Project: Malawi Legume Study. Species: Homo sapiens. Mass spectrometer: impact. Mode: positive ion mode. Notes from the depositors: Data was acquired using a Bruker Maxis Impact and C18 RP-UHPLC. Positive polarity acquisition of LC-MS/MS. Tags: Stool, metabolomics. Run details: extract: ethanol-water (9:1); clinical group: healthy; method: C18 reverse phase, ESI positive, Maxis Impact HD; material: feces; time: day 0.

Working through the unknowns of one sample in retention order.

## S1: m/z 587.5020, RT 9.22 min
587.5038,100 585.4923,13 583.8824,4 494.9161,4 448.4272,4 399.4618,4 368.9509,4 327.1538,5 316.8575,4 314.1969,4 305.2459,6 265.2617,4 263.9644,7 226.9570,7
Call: Best ion formula, uncertain: C36H68NaO4+. A better scan would help confirm this.

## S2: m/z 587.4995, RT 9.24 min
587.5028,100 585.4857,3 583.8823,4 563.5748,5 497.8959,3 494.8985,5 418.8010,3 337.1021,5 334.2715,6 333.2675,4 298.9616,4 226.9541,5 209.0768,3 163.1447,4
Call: Best ion formula, uncertain: C36H68NaO4+. A better scan would help confirm this.

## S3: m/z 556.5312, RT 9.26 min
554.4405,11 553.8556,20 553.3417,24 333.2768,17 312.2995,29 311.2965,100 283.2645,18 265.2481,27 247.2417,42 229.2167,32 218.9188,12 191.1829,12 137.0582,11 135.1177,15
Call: C34H70NO4+; most likely C34H66O4 as [M+NH4]+. No structure assigned. Estimated probability 0.71.
Ranked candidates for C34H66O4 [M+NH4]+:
Hexadecanoyl-5-hydroxyoctadecanoate ester, CCCCCCCCCCCCCCCC(=O)OC(CCCCCCCCCCCCC)CCCC(=O)O: 0.09
FAHFA 34:0, CCCCCCCCCCCCCCCC(=O)OC(CCCCCCCCC)CCCCCCCC(=O)O: 0.08
14-tetradecanoyloxyicosanoic acid, CCCCCCCCCCCCCC(=O)OC(CCCCCC)CCCCCCCCCCCCC(=O)O: 0.04
something else: 0.79
Peaks:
135.1177: C10H15+
229.2167: C14H29O2+
247.2417: C18H31+
283.2645: C18H35O2+
311.2965: C20H39O2+
